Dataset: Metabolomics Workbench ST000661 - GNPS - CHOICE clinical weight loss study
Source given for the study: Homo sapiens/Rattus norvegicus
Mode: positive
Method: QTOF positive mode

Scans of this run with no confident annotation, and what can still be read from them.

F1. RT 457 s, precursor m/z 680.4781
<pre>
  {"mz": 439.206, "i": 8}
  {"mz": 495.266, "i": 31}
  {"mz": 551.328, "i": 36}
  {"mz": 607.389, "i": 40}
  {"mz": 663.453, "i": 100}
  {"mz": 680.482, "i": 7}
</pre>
[M+NH4]+ of C42H63O4P, probably Tris(2,4-di-tert-butylphenyl)phosphate, CC(C)(C)c1ccc(OP(=O)(Oc2ccc(C(C)(C)C)cc2C(C)(C)C)Oc2ccc(C(C)(C)C)cc2C(C)(C)C)c(C(C)(C)C)c1. Likely class: Organic phosphoric acids and derivatives.
Structure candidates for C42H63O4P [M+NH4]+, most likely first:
- Tris(2,4-di-tert-butylphenyl)phosphate, CC(C)(C)c1ccc(OP(=O)(Oc2ccc(C(C)(C)C)cc2C(C)(C)C)Oc2ccc(C(C)(C)C)cc2C(C)(C)C)c(C(C)(C)C)c1 (0.73)
- tris(3,5-ditert-butylphenyl) phosphate, CC(C)(C)c1cc(OP(=O)(Oc2cc(C(C)(C)C)cc(C(C)(C)C)c2)Oc2cc(C(C)(C)C)cc(C(C)(C)C)c2)cc(C(C)(C)C)c1 (0.04)
- none of these (0.23)
Peak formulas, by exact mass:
- m/z 680.482 C42H67NO4P+ (precursor)
- m/z 663.453 C42H64O4P+ (loss of NH3)
- m/z 607.389 C38H56O4P+ (loss of C4H11N)
- m/z 551.328 C34H48O4P+
- m/z 495.266 C30H40O4P+
- m/z 439.206 C26H32O4P+

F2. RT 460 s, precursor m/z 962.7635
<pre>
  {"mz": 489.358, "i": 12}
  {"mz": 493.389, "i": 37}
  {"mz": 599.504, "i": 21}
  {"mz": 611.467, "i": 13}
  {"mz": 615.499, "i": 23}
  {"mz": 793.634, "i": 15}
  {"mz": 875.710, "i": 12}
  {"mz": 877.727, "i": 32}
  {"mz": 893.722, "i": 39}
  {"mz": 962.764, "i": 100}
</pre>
Unassigned.

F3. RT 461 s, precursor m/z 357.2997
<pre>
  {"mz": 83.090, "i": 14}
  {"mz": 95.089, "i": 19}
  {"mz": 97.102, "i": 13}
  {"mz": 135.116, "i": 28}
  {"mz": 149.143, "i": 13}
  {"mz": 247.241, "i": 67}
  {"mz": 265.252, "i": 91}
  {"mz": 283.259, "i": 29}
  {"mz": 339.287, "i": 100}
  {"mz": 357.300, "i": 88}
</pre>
The ion is C21H41O4+. A better scan would help confirm this.

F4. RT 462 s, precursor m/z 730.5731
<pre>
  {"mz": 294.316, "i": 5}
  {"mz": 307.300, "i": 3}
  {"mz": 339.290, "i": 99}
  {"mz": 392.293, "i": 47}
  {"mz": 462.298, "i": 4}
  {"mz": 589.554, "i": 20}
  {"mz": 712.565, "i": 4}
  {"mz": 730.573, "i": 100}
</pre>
Tentatively the lipid PE O-36:2 (C41H80NO7P, [M+H]+).
Peak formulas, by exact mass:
- m/z 730.573 C41H81NO7P+ (precursor)
- m/z 589.554 C39H73O3+
- m/z 462.298 C23H45NO6P+
- m/z 392.293 C20H43NO4P+
- m/z 339.290 C21H39O3+
- m/z 294.316 C20H40N+

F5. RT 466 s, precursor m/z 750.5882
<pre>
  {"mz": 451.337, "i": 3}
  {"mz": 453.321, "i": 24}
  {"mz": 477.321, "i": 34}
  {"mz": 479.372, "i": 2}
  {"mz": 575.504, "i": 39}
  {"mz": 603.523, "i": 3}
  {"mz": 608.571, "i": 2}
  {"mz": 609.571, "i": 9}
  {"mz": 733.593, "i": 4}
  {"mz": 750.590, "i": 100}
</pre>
Ion formula probably C44H80NO8+.
Peak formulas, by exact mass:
- m/z 750.590 C44H80NO8+ (precursor)
- m/z 603.523 C35H71O7+
- m/z 575.504 C37H67O4+
- m/z 477.321 C28H45O6+
- m/z 453.321 C26H45O6+

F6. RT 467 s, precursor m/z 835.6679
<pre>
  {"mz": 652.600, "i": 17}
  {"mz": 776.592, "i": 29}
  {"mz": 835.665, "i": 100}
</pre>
C47H93N2NaO6P+; most likely C47H93N2O6P as [M+Na]+. No structure assigned.
Peak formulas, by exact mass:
- m/z 835.665 C47H93N2NaO6P+ (precursor)
- m/z 776.592 C44H84NNaO6P+ (loss of C3H9N)

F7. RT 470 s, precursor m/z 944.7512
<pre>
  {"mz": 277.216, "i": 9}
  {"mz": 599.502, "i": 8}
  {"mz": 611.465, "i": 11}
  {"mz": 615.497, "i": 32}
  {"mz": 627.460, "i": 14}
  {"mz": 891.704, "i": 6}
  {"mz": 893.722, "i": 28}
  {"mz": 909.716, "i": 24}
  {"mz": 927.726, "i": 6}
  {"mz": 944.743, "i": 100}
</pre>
Mass differences fit NH3 to 927.726, H2O + NH3 to 909.716.

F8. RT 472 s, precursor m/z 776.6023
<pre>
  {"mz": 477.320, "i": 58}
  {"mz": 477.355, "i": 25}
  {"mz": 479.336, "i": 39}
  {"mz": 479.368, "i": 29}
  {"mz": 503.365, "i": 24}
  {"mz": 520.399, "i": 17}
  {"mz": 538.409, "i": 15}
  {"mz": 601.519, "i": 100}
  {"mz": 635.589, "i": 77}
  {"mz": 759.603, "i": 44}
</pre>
Ion formula probably C46H82NO8+.
Peak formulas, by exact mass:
- m/z 759.603 C46H81NO7+•
- m/z 601.519 C39H69O4+
- m/z 538.409 C31H56NO6+
- m/z 479.336 C28H47O6+
- m/z 477.320 C28H45O6+

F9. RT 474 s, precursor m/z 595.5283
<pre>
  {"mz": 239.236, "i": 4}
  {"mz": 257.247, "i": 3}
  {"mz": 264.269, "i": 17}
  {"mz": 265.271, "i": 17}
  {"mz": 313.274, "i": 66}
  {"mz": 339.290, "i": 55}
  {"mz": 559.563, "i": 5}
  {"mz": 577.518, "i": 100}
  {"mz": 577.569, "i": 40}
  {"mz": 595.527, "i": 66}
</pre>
C37H71O5+; most likely C37H70O5 as [M+H]+. No structure assigned. A better scan would help confirm this.
Peak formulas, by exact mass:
- m/z 595.527 C37H71O5+ (precursor)
- m/z 577.518 C37H69O4+ (loss of H2O)
- m/z 339.290 C21H39O3+
- m/z 313.274 C19H37O3+

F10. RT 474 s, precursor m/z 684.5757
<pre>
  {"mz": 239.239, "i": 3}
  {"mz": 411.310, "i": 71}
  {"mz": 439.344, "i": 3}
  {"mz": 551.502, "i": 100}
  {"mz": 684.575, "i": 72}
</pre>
Ion formula probably C40H78NO7+.
Peak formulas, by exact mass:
- m/z 684.575 C40H78NO7+ (precursor)
- m/z 551.502 C35H67O4+
- m/z 411.310 C24H43O5+

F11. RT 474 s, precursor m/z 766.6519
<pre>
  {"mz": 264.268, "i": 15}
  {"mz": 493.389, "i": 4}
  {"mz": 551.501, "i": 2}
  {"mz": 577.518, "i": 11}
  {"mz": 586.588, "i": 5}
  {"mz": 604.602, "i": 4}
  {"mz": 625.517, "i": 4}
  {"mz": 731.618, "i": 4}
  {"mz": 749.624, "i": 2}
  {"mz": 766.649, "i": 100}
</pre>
Mass differences fit H2O + NH3 to 731.618, C6H10O5 to 604.602.

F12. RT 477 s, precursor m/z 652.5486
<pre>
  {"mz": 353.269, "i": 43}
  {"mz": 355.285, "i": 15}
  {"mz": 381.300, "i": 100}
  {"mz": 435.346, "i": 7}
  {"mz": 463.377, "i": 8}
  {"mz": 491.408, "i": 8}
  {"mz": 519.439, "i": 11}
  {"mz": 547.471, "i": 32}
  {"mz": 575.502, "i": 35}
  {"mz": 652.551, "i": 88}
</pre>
Ion formula probably C39H74NO6+.
Peak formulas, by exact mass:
- m/z 652.551 C39H74NO6+ (precursor)
- m/z 575.502 C37H67O4+ (loss of C2H7NO2)
- m/z 547.471 C35H63O4+
- m/z 519.439 C33H59O4+
- m/z 463.377 C29H51O4+
- m/z 435.346 C27H47O4+
- m/z 381.300 C23H41O4+
- m/z 355.285 C21H39O4+
- m/z 353.269 C21H37O4+

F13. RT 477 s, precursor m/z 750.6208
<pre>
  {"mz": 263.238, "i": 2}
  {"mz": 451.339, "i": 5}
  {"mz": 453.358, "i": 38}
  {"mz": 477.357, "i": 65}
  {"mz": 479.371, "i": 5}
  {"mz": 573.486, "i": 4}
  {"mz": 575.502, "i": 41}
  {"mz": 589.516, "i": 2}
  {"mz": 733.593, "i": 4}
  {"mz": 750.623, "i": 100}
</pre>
Ion formula probably C45H84NO7+.
Peak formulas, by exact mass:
- m/z 750.623 C45H84NO7+ (precursor)
- m/z 477.357 C29H49O5+
- m/z 453.358 C27H49O5+

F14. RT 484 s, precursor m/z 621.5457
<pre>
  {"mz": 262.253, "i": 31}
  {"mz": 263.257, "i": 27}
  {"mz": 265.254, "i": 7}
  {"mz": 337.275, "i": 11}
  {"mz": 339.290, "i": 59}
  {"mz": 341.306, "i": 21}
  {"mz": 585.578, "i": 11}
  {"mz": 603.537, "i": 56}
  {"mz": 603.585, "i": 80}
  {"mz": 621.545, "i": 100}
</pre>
Ion formula probably C39H73O5+.

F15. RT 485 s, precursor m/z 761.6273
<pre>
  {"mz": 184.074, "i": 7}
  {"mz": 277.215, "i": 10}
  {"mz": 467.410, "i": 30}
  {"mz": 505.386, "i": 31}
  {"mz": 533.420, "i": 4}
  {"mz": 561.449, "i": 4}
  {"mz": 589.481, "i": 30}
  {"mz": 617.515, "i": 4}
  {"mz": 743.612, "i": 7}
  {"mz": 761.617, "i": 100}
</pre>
Ion formula probably C47H85O7+. Another ion of the same compound would help confirm this.
Peak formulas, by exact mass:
- m/z 617.515 C39H69O5+
- m/z 589.481 C37H65O5+
- m/z 533.420 C33H57O5+
- m/z 467.410 C29H55O4+
- m/z 184.074 C9H12O4+•

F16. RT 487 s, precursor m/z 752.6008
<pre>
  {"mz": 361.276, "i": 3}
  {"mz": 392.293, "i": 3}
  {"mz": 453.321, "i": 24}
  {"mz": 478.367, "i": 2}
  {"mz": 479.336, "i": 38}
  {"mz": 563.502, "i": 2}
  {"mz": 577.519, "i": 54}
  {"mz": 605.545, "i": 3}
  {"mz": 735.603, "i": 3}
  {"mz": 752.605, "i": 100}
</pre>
Ion formula probably C44H82NO8+.
Peak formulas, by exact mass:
- m/z 752.605 C44H82NO8+ (precursor)
- m/z 577.519 C37H69O4+
- m/z 479.336 C28H47O6+
- m/z 453.321 C26H45O6+
- m/z 361.276 C23H37O3+

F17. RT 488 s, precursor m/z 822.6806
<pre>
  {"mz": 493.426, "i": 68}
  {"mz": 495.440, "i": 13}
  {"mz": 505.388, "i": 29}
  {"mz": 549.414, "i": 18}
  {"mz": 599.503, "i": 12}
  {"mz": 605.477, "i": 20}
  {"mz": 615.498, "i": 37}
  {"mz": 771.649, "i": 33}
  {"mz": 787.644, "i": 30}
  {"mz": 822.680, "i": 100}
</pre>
Ion formula probably C49H92NO8+.
Peak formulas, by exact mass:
- m/z 822.680 C49H92NO8+ (precursor)
- m/z 787.644 C49H87O7+ (loss of H2O + NH3)
- m/z 605.477 C37H65O6+
- m/z 549.414 C33H57O6+
- m/z 505.388 C31H53O5+
- m/z 495.440 C31H59O4+
- m/z 493.426 C31H57O4+

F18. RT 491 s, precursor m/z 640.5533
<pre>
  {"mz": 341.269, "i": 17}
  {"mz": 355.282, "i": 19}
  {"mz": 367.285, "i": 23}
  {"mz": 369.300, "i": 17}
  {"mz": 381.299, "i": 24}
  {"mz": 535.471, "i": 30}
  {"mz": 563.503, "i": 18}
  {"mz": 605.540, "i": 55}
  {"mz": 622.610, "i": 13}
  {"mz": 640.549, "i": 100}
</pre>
Ion formula probably C38H74NO6+.
Peak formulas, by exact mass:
- m/z 640.549 C38H74NO6+ (precursor)
- m/z 605.540 C38H71NO4+•
- m/z 563.503 C36H67O4+ (loss of C2H7NO2)
- m/z 535.471 C34H63O4+
- m/z 381.299 C23H41O4+
- m/z 369.300 C22H41O4+
- m/z 367.285 C22H39O4+
- m/z 341.269 C20H37O4+

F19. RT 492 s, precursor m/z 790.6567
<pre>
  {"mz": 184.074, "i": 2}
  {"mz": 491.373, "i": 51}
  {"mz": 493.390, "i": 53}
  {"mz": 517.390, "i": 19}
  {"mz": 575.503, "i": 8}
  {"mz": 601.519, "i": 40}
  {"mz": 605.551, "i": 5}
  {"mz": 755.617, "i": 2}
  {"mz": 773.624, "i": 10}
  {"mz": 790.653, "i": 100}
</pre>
Ion formula probably C48H88NO7+.
Peak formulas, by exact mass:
- m/z 790.653 C48H88NO7+ (precursor)
- m/z 605.551 C39H73O4+
- m/z 601.519 C39H69O4+
- m/z 575.503 C37H67O4+
- m/z 517.390 C32H53O5+
- m/z 493.390 C30H53O5+
- m/z 491.373 C30H51O5+

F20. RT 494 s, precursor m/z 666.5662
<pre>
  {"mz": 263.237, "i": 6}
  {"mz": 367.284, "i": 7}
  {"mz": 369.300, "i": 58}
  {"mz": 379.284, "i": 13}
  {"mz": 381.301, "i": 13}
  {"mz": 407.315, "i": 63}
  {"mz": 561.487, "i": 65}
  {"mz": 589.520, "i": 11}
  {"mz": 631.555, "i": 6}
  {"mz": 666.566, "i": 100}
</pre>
C40H76NO6+; most likely C40H72O6 as [M+NH4]+. No structure assigned.
Peak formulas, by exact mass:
- m/z 666.566 C40H76NO6+ (precursor)
- m/z 589.520 C38H69O4+ (loss of C2H7NO2)
- m/z 561.487 C36H65O4+
- m/z 407.315 C25H43O4+
- m/z 381.301 C23H41O4+
- m/z 379.284 C23H39O4+
- m/z 369.300 C22H41O4+
- m/z 367.284 C22H39O4+
- m/z 263.237 C18H31O+

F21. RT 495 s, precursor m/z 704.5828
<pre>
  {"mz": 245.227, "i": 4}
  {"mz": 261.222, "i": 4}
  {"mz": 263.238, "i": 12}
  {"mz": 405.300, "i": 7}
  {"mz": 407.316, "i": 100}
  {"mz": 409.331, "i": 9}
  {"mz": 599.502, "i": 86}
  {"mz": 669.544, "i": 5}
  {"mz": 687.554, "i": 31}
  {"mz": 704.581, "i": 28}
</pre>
C43H78NO6+; most likely C43H74O6 as [M+NH4]+. No structure assigned. Likely class: Glycerolipids.
Peak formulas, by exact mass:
- m/z 704.581 C43H78NO6+ (precursor)
- m/z 687.554 C43H75O6+ (loss of NH3)
- m/z 669.544 C43H73O5+ (loss of H2O + NH3)
- m/z 599.502 C39H67O4+
- m/z 409.331 C25H45O4+
- m/z 407.316 C25H43O4+
- m/z 405.300 C25H41O4+
- m/z 263.238 C18H31O+
- m/z 245.227 C18H29+

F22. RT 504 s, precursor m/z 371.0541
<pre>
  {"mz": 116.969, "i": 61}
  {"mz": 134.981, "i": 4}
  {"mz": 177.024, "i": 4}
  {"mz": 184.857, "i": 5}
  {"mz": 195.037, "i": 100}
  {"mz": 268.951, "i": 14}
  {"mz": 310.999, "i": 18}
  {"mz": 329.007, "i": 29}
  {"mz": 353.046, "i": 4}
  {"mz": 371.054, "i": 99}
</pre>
Reads as metal adduct ion.

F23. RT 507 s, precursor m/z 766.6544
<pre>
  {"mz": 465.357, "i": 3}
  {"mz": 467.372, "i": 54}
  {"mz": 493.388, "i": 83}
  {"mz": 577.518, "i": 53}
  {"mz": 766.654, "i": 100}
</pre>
Ion formula probably C46H88NO7+.
Peak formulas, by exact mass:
- m/z 766.654 C46H88NO7+ (precursor)
- m/z 577.518 C37H69O4+
- m/z 493.388 C30H53O5+
- m/z 467.372 C28H51O5+

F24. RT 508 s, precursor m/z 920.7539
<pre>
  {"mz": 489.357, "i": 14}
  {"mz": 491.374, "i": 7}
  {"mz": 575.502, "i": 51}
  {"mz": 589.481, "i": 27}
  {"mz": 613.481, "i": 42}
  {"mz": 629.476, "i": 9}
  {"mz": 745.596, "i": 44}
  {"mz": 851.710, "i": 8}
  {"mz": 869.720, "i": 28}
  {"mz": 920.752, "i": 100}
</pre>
Ion formula probably C55H102NO9+.
Peak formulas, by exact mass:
- m/z 920.752 C55H102NO9+ (precursor)
- m/z 745.596 C46H81O7+
- m/z 589.481 C37H65O5+
- m/z 575.502 C37H67O4+
- m/z 491.374 C30H51O5+
- m/z 489.357 C30H49O5+

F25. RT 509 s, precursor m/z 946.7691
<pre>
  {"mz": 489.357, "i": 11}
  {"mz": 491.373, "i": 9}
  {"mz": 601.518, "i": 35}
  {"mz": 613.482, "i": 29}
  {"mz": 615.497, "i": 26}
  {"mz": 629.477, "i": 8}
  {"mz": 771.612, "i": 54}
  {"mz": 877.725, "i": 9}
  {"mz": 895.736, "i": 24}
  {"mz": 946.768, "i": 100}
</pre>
Ion formula probably C57H104NO9+.
Peak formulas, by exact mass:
- m/z 946.768 C57H104NO9+ (precursor)
- m/z 771.612 C48H83O7+
- m/z 629.477 C39H65O6+
- m/z 615.497 C39H67O5+
- m/z 613.482 C39H65O5+
- m/z 601.518 C39H69O4+
- m/z 491.373 C30H51O5+
- m/z 489.357 C30H49O5+

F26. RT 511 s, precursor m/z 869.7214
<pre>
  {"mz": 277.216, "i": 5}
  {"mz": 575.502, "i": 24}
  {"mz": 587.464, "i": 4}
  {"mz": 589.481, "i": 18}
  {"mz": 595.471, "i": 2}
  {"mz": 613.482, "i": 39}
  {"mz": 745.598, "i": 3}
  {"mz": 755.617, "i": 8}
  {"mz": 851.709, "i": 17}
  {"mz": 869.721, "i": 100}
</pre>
Ion formula probably C55H97O7+.
Peak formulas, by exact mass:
- m/z 869.721 C55H97O7+ (precursor)
- m/z 755.617 C48H83O6+
- m/z 745.598 C46H81O7+
- m/z 613.482 C39H65O5+
- m/z 595.471 C39H63O4+
- m/z 589.481 C37H65O5+
- m/z 575.502 C37H67O4+
- m/z 277.216 C18H29O2+

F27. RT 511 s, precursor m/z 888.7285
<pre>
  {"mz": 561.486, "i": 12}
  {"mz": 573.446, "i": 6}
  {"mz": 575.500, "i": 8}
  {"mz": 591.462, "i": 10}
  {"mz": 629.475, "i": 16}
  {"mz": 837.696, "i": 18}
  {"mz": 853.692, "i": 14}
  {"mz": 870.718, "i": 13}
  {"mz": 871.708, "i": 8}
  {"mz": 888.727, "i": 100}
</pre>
Ion formula probably C52H99NNaO8+. Another ion of the same compound would help confirm this.
Peak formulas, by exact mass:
- m/z 888.727 C52H99NNaO8+ (precursor)
- m/z 870.718 C52H97NNaO7+ (loss of H2O)
- m/z 629.475 C37H66NaO6+
- m/z 575.500 C35H68NaO4+
- m/z 561.486 C34H66NaO4+

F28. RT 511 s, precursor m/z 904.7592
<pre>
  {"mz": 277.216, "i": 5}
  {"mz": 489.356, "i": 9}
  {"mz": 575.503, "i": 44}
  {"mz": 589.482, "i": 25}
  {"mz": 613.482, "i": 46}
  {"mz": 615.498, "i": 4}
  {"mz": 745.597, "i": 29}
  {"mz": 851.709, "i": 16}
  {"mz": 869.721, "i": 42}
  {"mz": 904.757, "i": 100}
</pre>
The ion is C55H102NO8+. Likely class: Glycerolipids.
Peak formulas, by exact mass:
- m/z 904.757 C55H102NO8+ (precursor)
- m/z 869.721 C55H97O7+ (loss of H2O + NH3)
- m/z 745.597 C46H81O7+
- m/z 615.498 C39H67O5+
- m/z 589.482 C37H65O5+
- m/z 575.503 C37H67O4+
- m/z 489.356 C30H49O5+
- m/z 277.216 C18H29O2+

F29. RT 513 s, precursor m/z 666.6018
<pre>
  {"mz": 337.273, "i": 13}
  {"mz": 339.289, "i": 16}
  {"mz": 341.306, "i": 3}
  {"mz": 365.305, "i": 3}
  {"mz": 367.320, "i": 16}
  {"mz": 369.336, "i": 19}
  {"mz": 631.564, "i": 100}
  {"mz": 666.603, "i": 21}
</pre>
The ion is C41H80NO5+.

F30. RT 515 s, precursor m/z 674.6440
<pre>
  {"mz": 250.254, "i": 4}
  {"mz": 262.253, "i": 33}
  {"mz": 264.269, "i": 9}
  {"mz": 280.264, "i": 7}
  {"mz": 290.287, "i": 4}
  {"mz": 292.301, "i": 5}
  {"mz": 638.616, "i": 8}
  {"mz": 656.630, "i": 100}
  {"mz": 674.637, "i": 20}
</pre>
Tentatively the lipid Cer 42:0;O2 (C42H85NO3, [M+Na]+). Another ion of the same compound would help confirm this.
Peak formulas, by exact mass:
- m/z 674.637 C42H85NNaO3+ (precursor)
- m/z 656.630 C42H83NNaO2+ (loss of H2O)
- m/z 292.301 C20H38N+
- m/z 280.264 C18H34NO+
- m/z 264.269 C18H34N+
- m/z 262.253 C18H32N+
